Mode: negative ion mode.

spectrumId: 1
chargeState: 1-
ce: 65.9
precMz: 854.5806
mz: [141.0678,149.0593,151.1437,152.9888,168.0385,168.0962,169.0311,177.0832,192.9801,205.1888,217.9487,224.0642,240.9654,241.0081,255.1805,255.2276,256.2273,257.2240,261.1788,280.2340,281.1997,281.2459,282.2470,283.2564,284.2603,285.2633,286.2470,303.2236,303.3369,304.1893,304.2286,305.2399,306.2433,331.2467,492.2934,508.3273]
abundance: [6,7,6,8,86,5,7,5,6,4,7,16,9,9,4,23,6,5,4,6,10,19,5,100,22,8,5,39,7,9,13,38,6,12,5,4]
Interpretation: Tentative composition C47H85NO10P-. It comes off at 11.5 min.

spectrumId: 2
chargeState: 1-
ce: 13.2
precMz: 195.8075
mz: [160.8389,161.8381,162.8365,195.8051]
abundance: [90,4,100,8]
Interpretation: Reads as inorganic or metal-containing ion. It comes off at 12.5 min.

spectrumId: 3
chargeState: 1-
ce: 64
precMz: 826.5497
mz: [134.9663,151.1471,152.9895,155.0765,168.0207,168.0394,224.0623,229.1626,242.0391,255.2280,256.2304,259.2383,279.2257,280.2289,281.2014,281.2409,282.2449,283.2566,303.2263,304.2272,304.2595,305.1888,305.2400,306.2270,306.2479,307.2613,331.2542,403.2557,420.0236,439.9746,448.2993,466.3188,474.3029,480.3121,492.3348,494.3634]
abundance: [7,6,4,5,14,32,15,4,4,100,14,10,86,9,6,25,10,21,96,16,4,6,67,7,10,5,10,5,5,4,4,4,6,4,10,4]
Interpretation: Composition C45H81NO10P-; not identified further. It comes off at 11.3 min.

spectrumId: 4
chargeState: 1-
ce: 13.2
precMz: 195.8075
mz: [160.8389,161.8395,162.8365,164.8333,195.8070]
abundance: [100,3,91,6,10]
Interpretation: Reads as inorganic or metal-containing ion. It comes off at 13.0 min.

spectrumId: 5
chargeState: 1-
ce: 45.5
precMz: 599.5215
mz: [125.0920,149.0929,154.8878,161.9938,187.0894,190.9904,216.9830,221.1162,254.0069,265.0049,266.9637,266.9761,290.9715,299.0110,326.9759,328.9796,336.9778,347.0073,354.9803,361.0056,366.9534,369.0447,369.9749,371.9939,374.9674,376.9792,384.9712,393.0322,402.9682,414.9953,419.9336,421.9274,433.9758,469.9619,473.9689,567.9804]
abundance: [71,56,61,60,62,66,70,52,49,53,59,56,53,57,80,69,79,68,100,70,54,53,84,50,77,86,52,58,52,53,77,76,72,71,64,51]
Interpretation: Tentative composition C36H71O6-. Some main peaks are unassigned, so the spectrum may be mixed. It comes off at 12.9 min.

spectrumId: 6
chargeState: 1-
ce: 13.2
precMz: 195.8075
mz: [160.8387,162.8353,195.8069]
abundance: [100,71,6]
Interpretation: Reads as inorganic or metal-containing ion. It comes off at 12.3 min.

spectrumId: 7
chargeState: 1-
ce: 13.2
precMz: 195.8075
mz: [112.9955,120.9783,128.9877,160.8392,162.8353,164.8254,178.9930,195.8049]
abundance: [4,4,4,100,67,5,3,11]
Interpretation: Reads as inorganic or metal-containing ion. It comes off at 11.8 min.

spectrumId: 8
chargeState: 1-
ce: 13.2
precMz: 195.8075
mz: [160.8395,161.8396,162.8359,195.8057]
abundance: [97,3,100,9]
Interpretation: Reads as inorganic or metal-containing ion. It comes off at 12.7 min.

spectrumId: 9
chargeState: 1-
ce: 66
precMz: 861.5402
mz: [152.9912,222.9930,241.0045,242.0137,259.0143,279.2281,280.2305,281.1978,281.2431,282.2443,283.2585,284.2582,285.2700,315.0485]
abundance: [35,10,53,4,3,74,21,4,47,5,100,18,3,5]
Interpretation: Tentative composition C45H82O13P-. It comes off at 11.4 min.

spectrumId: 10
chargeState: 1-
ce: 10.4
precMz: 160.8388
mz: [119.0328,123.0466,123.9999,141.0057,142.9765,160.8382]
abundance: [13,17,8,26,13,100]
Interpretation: Reads as inorganic or metal-containing ion. This scan alone may not settle the call. It comes off at 12.5 min.

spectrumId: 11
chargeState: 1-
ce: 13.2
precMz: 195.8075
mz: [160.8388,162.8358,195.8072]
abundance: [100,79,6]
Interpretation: Reads as inorganic or metal-containing ion. It comes off at 13.2 min.

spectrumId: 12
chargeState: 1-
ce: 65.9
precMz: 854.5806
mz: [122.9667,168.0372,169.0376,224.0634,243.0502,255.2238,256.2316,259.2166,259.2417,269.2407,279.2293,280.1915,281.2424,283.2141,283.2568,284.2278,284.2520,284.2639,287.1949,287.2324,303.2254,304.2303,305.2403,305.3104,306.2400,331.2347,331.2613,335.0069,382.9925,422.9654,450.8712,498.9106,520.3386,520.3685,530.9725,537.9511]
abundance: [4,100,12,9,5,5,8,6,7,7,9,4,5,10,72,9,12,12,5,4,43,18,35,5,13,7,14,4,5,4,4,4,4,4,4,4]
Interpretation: Tentative composition C47H85NO10P-. It comes off at 11.6 min.

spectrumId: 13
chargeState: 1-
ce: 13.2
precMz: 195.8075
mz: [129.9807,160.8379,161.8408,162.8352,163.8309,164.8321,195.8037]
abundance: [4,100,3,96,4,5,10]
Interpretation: Reads as inorganic or metal-containing ion. It comes off at 12.1 min.

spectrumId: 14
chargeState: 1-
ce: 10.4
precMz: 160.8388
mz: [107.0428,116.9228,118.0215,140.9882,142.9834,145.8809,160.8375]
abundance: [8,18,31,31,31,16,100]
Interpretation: Reads as inorganic or metal-containing ion. This scan alone may not settle the call. It comes off at 12.3 min.

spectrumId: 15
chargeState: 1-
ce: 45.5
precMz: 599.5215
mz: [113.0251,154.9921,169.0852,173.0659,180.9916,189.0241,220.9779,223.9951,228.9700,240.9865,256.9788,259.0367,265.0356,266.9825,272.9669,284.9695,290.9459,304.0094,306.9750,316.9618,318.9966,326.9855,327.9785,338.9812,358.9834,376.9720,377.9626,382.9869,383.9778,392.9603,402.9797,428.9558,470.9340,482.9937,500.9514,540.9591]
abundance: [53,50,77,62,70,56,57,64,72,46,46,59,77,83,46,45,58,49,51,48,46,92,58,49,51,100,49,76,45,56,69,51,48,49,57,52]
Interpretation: Tentative composition C36H71O6-. Some main peaks are unassigned, so the spectrum may be mixed. It comes off at 13.1 min.

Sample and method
Sample origin: Homo sapiens
Acquired on: Agilent 6550 QTOF
Method: RPLC negative mode
Material: follicular fluid
This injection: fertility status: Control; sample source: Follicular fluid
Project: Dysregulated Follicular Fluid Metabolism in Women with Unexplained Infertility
